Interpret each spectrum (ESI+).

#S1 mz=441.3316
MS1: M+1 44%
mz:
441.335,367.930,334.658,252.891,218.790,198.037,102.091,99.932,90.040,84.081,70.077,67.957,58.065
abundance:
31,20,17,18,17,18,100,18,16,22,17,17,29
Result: Fragments with one fitting formula: 102.091 C5H12NO+, 84.081 C5H10N+, 58.065 C3H8N+. Often a marker: 84.081 (lysine or pipecolate immonium); isomers are possible. Ranked ion formulas (unconfirmed): C24H45N2O5+ (score 0.30, explains 35%). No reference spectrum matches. Retention 114 s. CE 50.

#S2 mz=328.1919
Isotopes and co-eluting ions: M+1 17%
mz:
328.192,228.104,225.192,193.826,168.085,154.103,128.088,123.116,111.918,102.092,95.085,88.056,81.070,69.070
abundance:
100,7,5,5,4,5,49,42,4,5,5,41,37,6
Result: Fragments with one fitting formula: 123.116 C9H15+, 95.085 C7H11+, 81.070 C6H9+, 69.070 C5H9+. Formula: undetermined. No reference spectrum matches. Retention 127 s. CE 50.

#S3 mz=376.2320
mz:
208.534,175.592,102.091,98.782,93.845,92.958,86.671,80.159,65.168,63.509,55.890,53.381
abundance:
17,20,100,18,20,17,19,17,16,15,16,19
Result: Ion formula probably C18H34NO7+. Much of the strong signal is not assigned to this ion. Retention 125 s. CE 50.

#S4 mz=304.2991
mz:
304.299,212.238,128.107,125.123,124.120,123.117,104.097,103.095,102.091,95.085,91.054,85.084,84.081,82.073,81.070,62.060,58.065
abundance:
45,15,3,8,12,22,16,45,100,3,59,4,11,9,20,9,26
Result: Ion formula probably C21H38N+. The spectrum may be mixed. Retention 126 s. CE 50.

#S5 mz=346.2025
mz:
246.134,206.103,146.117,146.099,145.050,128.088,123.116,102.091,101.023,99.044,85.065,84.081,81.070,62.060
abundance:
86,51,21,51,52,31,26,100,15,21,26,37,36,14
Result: Fragments with one fitting formula: 145.050 C6H9O4+, 123.116 C9H15+, 102.091 C5H12NO+, 101.023 C4H5O3+, 99.044 C5H7O2+, 85.065 C5H9O+, 84.081 C5H10N+, 81.070 C6H9+, 62.060 C2H8NO+. Often a marker: 84.081 (lysine or pipecolate immonium); isomers are possible. Formula: undetermined. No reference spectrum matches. The spectrum may be mixed. Retention 123 s. CE 50.

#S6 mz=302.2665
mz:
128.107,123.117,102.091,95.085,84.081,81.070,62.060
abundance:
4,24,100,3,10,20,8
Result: Ion formula probably C17H36NO3+. The spectrum may be mixed. Retention 126 s. CE 50.
Peaks:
- 62.060 C2H8NO+
- 81.070 C6H9+
- 84.081 C5H10N+
- 102.091 C5H12NO+
- 123.117 C9H15+ (C8H21NO3 lost)
- 128.107 C7H14NO+ (C10H22O2 lost)

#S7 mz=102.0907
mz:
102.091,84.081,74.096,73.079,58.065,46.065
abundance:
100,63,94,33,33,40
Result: Ion formula probably C5H12NO+. The spectrum may be mixed. Retention 123 s. CE 50.
Peaks:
- 46.065 C2H8N+ (C3H4O lost)
- 58.065 C3H8N+ (C2H4O lost)
- 74.096 C4H12N+ (CO lost)
- 84.081 C5H10N+ (H2O lost)
- 102.091 C5H12NO+ (precursor)

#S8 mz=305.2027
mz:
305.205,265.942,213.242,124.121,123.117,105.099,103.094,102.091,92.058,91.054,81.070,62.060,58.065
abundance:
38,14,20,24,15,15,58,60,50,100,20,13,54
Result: Fragments with one fitting formula: 102.091 C5H12NO+, 91.054 C7H7+, 81.070 C6H9+, 62.060 C2H8NO+, 58.065 C3H8N+. Often a marker: 91.054 (benzyl or tropylium); isomers are possible. Formula: undetermined. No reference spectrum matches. The spectrum may be mixed. Retention 124 s. CE 50.

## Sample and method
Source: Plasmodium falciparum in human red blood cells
Instrument: Thermo Orbitrap Exploris 240
Treatment: vehicle (DMSO)
Material: red blood cells
Health: infected
Time: 8 h
Strain: PfD7-GFP
This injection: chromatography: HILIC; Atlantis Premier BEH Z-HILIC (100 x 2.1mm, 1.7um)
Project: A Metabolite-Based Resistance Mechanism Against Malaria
